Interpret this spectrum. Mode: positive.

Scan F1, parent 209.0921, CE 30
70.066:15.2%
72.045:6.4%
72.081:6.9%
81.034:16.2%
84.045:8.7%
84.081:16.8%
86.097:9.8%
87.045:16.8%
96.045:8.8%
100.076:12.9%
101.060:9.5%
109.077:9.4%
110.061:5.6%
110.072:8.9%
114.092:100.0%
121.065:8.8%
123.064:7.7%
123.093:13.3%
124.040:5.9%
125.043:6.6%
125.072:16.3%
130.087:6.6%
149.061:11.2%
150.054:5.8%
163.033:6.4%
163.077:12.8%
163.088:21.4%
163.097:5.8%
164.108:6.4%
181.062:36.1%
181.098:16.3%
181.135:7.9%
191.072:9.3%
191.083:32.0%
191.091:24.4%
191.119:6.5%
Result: Ion C10H13N2O3+, likely [M+H]+ of C10H12N2O3; structure open. This scan alone may not settle the call. Confidence 0.76.
Fragment ions: 70.066 = C4H8N+; 72.045 = C3H6NO+; 72.081 = C4H10N+; 81.034 = C5H5O+; 84.045 = C4H6NO+; 84.081 = C5H10N+; 87.045 = C4H7O2+; 96.045 = C5H6NO+; 100.076 = C5H10NO+; 101.060 = C5H9O2+; 109.077 = C6H9N2+; 110.061 = C6H8NO+ loss of C4H5NO2; 121.065 = C8H9O+ loss of C2H4N2O2; 123.093 = C7H11N2+ loss of C3H2O3; 124.040 = C6H6NO2+ loss of C4H7NO; 125.072 = C6H9N2O+ loss of C4H4O2; 149.061 = C9H9O2+ loss of CH4N2O; 163.088 = C9H11N2O+ loss of CH2O2; 181.062 = C8H9N2O3+ loss of C2H4; 181.098 = C9H13N2O2+ loss of CO; 191.083 = C10H11N2O2+ loss of H2O

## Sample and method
Instrument: Thermo Orbitrap Exploris 480
This injection: extract: 50% methanol, C18 solid phase extraction; material: feces; clinical group: healthy control; sample source: Fecal sample; chromatography: Reversed phase; CORTECS UPLC T3 (50 x 2.1mm, 1.6um); condition: Control
Title: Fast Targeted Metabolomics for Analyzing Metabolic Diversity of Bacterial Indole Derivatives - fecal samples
